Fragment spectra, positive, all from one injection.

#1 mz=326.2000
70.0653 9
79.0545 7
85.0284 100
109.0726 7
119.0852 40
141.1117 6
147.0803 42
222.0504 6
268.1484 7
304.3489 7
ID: By mass alone: 119.0852 C9H11+, 85.0284 C4H5O2+, 79.0545 C6H7+, 70.0653 C4H8N+. Candidate ion formulas, none certain: C14H32NO5S+ 0.18. Eluted at 2.6 min.

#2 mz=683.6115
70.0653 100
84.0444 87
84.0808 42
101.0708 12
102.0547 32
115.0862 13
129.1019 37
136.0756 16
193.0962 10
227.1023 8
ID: By mass alone: 136.0756 C8H10NO+, 115.0862 C5H11N2O+, 102.0547 C4H8NO2+, 101.0708 C4H9N2O+, 84.0808 C5H10N+, 84.0444 C4H6NO+, 70.0653 C4H8N+. Eluted at 2.6 min.

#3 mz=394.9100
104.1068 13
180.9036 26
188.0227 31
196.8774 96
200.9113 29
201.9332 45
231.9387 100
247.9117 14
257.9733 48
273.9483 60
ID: Likely inorganic or metal-containing ion. Eluted at 0.3 min.

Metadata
Source: Mus musculus
Acquired on: Q Exactive
Preparation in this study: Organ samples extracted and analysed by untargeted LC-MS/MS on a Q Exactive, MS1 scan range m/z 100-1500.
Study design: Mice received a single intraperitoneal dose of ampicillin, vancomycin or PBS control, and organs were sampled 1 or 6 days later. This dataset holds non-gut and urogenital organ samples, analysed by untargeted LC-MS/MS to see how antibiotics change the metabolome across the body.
Material: brain
Sex: female
Study: ABX 3D Mouse Plates 22-28
Tags: 3DMouse
MassIVE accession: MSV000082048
